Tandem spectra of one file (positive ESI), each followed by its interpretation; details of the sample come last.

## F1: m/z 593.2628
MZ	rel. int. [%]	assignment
74.0402	6
84.9165	6
91.8893	18
99.9273	6
110.0218	5	C3H5NNaO2+
163.8157	7
176.0408	7
180.1023	67	C10H14NO2+
181.1056	8
208.7575	7
273.1603	6	C16H21N2O2+
301.1552	100	C17H21N2O3+
302.1589	11
308.1264	13	C17H19NNaO3+
403.4651	7
591.2816	8
593.2646	10	C34H38N2NaO6+ (precursor)
Interpretation: Tentative composition C34H38N2NaO6+. Estimated probability 0.54. Retention time: 334 s.
Chance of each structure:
Piperine, O=C(C=CC=Cc1ccc2c(c1)OCO2)N1CCCCC1 as [2M+Na]+ 18%
Pipercyclobutanamide A(rel), O=C(C=CC1C(C=Cc2ccc3c(c2)OCO3)C(C(=O)N2CCCCC2)C1c1ccc2c(c1)OCO2)N1CCCCC1 as [M+Na]+ 3%
not listed 79%

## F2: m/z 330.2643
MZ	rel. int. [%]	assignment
56.9916	4
57.0704	11	C4H9+
69.0703	11	C5H9+
71.0860	6	C5H11+
72.0811	18	C4H10N+
74.0968	8	C4H12N+
76.0396	100	C2H6NO2+
80.0778	4
80.9481	12
81.0702	17	C6H9+
83.0858	13	C6H11+
86.0967	6	C5H12N+
90.9768	13
93.0699	6	C7H9+
95.0858	6	C7H11+
97.0651	10	C6H9O+
97.1013	12	C7H13+
98.0603	8	C5H8NO+
107.0857	11	C8H11+
109.1016	5	C8H13+
117.8850	5
119.0860	7	C9H11+
121.1015	19	C9H13+
133.1013	5	C10H13+
135.0444	37	C8H7O2+
135.1173	10	C10H15+
149.0601	6	C9H9O2+
161.0604	6
229.1224	7
287.8191	6
312.2536	20	C18H34NO3+ (loss of H2O)
Interpretation: [M+H]+ of C18H35NO4; a weak lead is 3-hydroxyhexadecanoyl glycine, CCCCCCCCCCCCCC(O)CC(=O)NCC(=O)O or something close to it. Class: Carboxylic acids and derivatives. Estimated probability 0.66. Retention time: 335 s.
Chance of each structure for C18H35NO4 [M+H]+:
3-hydroxyhexadecanoyl glycine, CCCCCCCCCCCCCC(O)CC(=O)NCC(=O)O 66%
not listed 34%

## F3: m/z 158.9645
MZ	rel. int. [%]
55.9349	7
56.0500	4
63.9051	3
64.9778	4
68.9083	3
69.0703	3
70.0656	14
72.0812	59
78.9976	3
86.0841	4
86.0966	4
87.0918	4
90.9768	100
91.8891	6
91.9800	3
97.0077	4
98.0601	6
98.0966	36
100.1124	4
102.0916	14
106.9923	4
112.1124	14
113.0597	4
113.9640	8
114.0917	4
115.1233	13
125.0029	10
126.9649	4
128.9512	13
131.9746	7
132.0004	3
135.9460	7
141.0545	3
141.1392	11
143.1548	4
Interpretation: Unassigned. Retention time: 335 s.

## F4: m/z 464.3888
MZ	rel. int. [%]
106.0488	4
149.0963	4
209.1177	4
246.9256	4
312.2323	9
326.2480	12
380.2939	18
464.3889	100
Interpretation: Tentative composition C32H50NO+. Retention time: 337 s.

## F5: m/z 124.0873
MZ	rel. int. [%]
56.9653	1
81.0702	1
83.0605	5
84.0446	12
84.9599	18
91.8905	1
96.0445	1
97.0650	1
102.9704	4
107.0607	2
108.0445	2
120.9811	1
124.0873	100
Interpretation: Tentative composition C6H10N3+. This spectrum alone may not be enough to confirm it. Retention time: 337 s.

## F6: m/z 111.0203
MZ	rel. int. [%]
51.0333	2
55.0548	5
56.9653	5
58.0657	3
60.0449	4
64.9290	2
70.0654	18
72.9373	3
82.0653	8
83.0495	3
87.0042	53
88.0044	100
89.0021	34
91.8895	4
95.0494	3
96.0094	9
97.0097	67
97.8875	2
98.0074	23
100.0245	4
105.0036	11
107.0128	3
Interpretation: Not annotated. Retention time: 340 s.

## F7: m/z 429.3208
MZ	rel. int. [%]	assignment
57.0704	6	C4H9+
69.0702	4	C5H9+
81.0702	4	C6H9+
85.0647	3	C5H9O+
91.8897	8
92.0607	4
95.0856	6	C7H11+
109.1016	4	C8H13+
115.0368	55	C3H8NaO3+
115.1110	4	C7H15O+
119.1560	4
121.0495	4	C4H9O4+
123.1172	6	C9H15+
149.0963	34	C10H13O+
151.0757	32	C9H11O2+
170.0391	4
183.1594	4
183.2230	4
185.1543	5	C11H21O2+
191.1072	11
205.1233	7
311.2949	10	C20H39O2+
325.3295	18
326.3335	6
395.2050	4
429.3209	100	C22H46NaO6+ (precursor)
Interpretation: Tentative composition C22H46NaO6+. This scan alone may not settle the call. Estimated probability 0.62. Retention time: 344 s.

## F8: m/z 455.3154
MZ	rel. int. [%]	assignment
68.9232	5
75.0846	5
81.0700	16	C6H9+
83.0857	7	C6H11+
93.0698	6	C7H9+
95.0857	18	C7H11+
105.0699	14	C8H9+
107.0854	16	C8H11+
109.1013	11	C8H13+
114.8933	6
119.0858	16	C9H11+
121.1016	18	C9H13+
123.1172	12	C9H15+
125.0964	11	C8H13O+
133.1015	18	C10H13+
135.1170	7	C10H15+
147.0423	6
147.1172	11	C11H15+
149.1327	7	C11H17+
159.1170	8	C12H15+
165.0914	16	C10H13O2+
173.1329	8	C13H17+
175.1483	18	C13H19+
176.2082	6
189.1641	10	C14H21+
199.1492	7	C15H19+
217.1586	16	C15H21O+
235.1693	8	C15H23O2+
285.7393	7
384.4209	7
455.3153	100	C29H43O4+ (precursor)
Interpretation: Tentative composition C29H43O4+. This spectrum alone may not be enough to confirm it. Estimated probability 0.65. Retention time: 344 s.

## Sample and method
Source: Homo sapiens
Mass spectrometer: Q Exactive
Preparation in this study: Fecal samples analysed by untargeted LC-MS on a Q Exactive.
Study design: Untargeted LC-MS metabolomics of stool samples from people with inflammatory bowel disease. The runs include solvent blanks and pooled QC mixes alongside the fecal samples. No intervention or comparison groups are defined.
Material: feces
Clinical group: inflammatory bowel disease
Data set: IBD Stool Samples Metabolomics
